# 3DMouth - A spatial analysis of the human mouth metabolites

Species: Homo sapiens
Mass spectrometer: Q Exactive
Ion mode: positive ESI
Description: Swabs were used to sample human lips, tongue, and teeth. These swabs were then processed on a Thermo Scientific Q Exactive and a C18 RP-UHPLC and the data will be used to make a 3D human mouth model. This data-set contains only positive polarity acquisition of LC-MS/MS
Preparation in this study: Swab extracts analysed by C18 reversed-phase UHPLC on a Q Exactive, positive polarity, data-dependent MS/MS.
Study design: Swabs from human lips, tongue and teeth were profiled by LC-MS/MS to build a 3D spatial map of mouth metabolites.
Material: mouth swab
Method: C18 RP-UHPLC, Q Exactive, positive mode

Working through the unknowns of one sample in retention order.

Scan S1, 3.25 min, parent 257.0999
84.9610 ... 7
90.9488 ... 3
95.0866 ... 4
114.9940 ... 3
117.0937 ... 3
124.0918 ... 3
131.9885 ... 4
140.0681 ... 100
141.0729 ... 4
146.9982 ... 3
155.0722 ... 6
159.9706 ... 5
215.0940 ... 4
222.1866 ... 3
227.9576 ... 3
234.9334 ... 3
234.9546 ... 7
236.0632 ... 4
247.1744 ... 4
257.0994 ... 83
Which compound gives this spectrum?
Ion formula C10H18NaO6+; adduct and structure open. This ion alone may not settle the call.

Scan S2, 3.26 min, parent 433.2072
83.0497 ... 7 [C5H7O+]
111.0443 ... 15 [C6H7O2+]
127.0754 ... 5 [C7H11O2+]
129.0547 ... 5 [C6H9O3+]
155.0701 ... 100 [C8H11O3+]
156.0735 ... 10
173.0807 ... 20 [C8H13O4+]
217.1068 ... 16 [C10H17O5+]
389.1801 ... 8 [C18H29O9+ loss of C2H4O]
433.2064 ... 33 [precursor]
Which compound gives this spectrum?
Tentatively 1,4,7,14,17,20-hexaoxacyclohexacosane-8,13,21,26-tetrone, O=C1CCCCC(=O)OCCOCCOC(=O)CCCCC(=O)OCCOCCO1 (C20H32O10, [M+H]+). Class: Carboxylic acids and derivatives. Estimated probability 0.67.
Structure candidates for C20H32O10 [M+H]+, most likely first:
  1,4,7,14,17,20-hexaoxacyclohexacosane-8,13,21,26-tetrone, O=C1CCCCC(=O)OCCOCCOC(=O)CCCCC(=O)OCCOCCO1, p=67%
  none of these, p=33%

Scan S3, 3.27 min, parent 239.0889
84.9609 ... 4
87.0395 ... 2
89.0611 ... 20 [C4H9O2+]
95.0866 ... 2 [C7H11+]
109.1026 ... 2 [C8H13+]
123.0814 ... 2 [C8H11O+]
133.0874 ... 10 [C6H13O3+]
154.9840 ... 2
159.9031 ... 2
180.1227 ... 2
193.8926 ... 2
194.9463 ... 8
195.1255 ... 10
217.9618 ... 4
231.2208 ... 2
234.9638 ... 2
239.0886 ... 100 [precursor]
Annotation?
Tentatively Lactone G (AA-DEG), O=C1CCCCC(=O)OCCOCCO1 (C10H16O5, [M+Na]+). This ion alone may not settle the call. Estimated probability 0.58.

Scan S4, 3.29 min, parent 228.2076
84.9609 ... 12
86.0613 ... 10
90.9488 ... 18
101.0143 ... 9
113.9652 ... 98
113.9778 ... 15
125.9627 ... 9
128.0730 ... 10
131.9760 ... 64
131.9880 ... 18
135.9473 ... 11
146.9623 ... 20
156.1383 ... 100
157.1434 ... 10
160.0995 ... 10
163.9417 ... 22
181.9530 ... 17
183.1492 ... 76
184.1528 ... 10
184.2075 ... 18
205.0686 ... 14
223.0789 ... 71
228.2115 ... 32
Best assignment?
Best ion formula, uncertain: C12H26N3O+. This scan alone may not settle the call.

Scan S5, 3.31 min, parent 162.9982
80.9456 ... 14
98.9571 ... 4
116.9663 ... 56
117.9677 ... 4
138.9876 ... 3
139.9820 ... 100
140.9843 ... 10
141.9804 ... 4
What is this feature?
Likely inorganic or metal-containing ion. Estimated probability 0.80.

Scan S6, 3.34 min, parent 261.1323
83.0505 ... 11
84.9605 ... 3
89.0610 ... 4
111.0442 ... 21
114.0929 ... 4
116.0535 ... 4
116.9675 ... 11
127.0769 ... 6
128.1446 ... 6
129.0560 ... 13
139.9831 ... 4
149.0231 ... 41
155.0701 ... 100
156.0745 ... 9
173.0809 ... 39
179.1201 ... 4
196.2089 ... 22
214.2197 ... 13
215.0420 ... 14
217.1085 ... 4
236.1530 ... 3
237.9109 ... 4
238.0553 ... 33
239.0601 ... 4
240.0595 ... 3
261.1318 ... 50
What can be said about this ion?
Reads as magnesium adduct ion (MgC12H19N3O2+). Estimated probability 0.65.

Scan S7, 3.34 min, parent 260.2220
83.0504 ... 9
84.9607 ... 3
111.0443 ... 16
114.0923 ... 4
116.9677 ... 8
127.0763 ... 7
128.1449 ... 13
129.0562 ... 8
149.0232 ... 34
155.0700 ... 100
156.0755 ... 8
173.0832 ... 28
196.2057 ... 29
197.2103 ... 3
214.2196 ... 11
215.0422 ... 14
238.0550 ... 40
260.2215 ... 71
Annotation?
Best ion formula, uncertain: C14H30NO3+. This scan alone may not settle the call. Much of the strong signal is not assigned to this ion.

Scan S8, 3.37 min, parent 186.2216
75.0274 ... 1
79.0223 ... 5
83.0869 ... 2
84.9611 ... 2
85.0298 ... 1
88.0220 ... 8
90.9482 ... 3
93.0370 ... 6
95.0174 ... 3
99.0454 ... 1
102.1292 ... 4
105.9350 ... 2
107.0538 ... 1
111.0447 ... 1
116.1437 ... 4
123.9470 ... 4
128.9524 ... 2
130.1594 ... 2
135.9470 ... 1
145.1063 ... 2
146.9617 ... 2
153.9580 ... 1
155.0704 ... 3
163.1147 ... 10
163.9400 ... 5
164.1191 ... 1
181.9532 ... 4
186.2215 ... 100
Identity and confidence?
Best ion formula, uncertain: C12H28N+. This spectrum alone may not be enough to confirm it.

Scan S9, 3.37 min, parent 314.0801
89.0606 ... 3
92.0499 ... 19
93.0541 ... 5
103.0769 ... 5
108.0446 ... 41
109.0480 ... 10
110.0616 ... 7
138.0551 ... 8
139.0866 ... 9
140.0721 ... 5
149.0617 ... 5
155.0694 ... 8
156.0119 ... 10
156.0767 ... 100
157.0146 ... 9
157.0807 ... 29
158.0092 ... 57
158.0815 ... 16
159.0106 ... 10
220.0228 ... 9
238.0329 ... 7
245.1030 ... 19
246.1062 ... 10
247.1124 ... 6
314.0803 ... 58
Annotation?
Low-mass fragments fit 110.0616 C6H8NO+, 92.0499 C6H6N+. Formula candidates: C12H16N3O5S+ (86% of fragment height).

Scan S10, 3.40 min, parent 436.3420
80.0569 ... 3
89.0606 ... 4
127.0762 ... 4
140.0690 ... 11
149.0232 ... 100 [C8H5O3+]
150.0283 ... 5
155.0720 ... 20 [C8H11O3+]
156.0748 ... 4
167.0358 ... 18 [C8H7O4+]
169.8743 ... 4
172.9729 ... 3
244.9862 ... 3
367.0434 ... 6
385.0561 ... 19
404.1189 ... 4
What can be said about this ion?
C26H46NO4+; most likely C26H42O4 as [M+NH4]+. No structure assigned. Class: Benzene and substituted derivatives. This scan alone may not settle the call. Estimated probability 0.71.
Structure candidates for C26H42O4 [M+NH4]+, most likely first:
  Dinonyl phthalate, CCCCCCCCCOC(=O)c1ccccc1C(=O)OCCCCCCCCC, p=5%
  bis[(2R)-nonan-2-yl] benzene-1,4-dicarboxylate, CCCCCCCC(C)OC(=O)c1ccc(C(=O)OC(C)CCCCCCC)cc1, p=3%
  dinonan-2-yl benzene-1,3-dicarboxylate, CCCCCCCC(C)OC(=O)c1cccc(C(=O)OC(C)CCCCCCC)c1, p=3%
  Di(2,6-dimethyl-4-heptyl) phthalate, CC(C)CC(CC(C)C)OC(=O)c1ccccc1C(=O)OC(CC(C)C)CC(C)C, p=3%
  none of these, p=86%

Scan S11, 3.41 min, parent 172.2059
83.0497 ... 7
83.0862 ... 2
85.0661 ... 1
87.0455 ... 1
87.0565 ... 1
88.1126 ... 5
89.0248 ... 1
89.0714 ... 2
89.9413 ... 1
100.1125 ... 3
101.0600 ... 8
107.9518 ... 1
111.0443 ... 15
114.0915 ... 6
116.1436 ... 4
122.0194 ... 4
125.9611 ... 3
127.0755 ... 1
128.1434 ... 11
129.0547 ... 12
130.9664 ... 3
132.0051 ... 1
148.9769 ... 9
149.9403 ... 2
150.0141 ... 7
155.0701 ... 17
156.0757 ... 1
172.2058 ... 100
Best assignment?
Best ion formula, uncertain: C11H26N+. This spectrum alone may not be enough to confirm it.

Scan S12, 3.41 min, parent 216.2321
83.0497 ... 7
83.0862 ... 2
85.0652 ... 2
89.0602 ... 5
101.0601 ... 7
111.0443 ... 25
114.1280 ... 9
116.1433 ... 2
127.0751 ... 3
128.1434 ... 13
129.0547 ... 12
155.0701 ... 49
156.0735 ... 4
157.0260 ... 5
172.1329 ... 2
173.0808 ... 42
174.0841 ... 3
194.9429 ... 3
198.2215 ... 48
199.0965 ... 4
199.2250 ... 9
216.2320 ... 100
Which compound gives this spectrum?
Neutral losses: H2O to 198.2215. Low-mass fragments fit 128.1434 C8H18N+, 114.1280 C7H16N+.

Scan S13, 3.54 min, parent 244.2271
83.0869 ... 3
114.0915 ... 83 [C6H12NO+]
115.0963 ... 3
128.1433 ... 11 [C8H18N+]
155.0702 ... 3
158.1174 ... 20 [C8H16NO2+ loss of C6H14]
198.2214 ... 66 [C13H28N+ loss of CH2O2]
199.2247 ... 10
244.2267 ... 100 [precursor]
What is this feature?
C14H30NO2+; most likely C14H29NO2 as [M+H]+. No structure assigned. This scan alone may not settle the call. Estimated probability 0.85.

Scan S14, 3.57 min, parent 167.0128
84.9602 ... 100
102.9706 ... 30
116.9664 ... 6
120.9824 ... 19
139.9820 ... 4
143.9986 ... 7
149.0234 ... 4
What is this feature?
Likely inorganic or metal-containing ion. Estimated probability 0.80.

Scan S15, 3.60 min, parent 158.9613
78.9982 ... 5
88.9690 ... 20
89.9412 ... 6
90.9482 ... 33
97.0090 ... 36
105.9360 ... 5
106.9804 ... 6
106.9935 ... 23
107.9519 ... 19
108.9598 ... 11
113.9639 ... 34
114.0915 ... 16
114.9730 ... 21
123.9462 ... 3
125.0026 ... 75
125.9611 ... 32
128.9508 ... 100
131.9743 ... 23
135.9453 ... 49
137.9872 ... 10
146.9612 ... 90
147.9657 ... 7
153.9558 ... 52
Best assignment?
Likely inorganic or metal-containing ion. Estimated probability 0.80.

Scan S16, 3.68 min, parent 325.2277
84.0813 ... 14 [C5H10N+]
86.0969 ... 100 [C5H12N+]
87.1003 ... 7
91.0547 ... 63 [C7H7+ benzyl/tropylium]
92.0590 ... 6
151.0867 ... 10 [C8H11N2O+]
233.1646 ... 40 [C14H21N2O+ loss of C7H8]
234.1686 ... 9
325.2268 ... 43 [precursor]
Which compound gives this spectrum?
Likely Denatonium, CC[N+](CC)(CC(=O)Nc1c(C)cccc1C)Cc1ccccc1 (C21H29N2O, [M]+). Class: Carboxylic acids and derivatives. Estimated probability 0.90.
Structure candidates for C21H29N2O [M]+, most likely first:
  Denatonium, CC[N+](CC)(CC(=O)Nc1c(C)cccc1C)Cc1ccccc1, p=90%
  none of these, p=10%

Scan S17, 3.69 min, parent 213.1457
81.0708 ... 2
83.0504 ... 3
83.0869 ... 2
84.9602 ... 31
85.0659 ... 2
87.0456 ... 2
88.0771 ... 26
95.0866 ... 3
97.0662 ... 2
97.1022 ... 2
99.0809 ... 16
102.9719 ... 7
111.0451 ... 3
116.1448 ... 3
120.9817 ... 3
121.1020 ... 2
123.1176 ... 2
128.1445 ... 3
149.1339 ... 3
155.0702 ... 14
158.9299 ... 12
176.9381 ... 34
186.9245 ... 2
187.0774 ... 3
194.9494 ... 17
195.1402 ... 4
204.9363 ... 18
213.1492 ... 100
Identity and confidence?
No confident match or formula.

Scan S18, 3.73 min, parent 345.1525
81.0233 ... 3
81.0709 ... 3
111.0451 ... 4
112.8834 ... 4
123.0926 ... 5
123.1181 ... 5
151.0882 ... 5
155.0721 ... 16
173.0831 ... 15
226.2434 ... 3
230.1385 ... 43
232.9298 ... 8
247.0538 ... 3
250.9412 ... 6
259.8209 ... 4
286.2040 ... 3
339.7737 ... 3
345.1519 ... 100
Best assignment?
Best ion formula, uncertain: C14H26NaO8+. This ion alone may not settle the call.

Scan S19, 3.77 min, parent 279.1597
81.0711 ... 3
89.0609 ... 5
107.0717 ... 12 [C4H11O3+]
111.0453 ... 3
149.0233 ... 100 [C8H5O3+]
150.0286 ... 10
155.0723 ... 10 [C8H11O3+]
173.0833 ... 14
193.0999 ... 11
200.9212 ... 5
219.0768 ... 39
237.0906 ... 11
261.1371 ... 3
279.1602 ... 4 [precursor]
Annotation?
C16H23O4+; most likely C16H22O4 as [M+H]+. No structure assigned. Estimated probability 0.86.
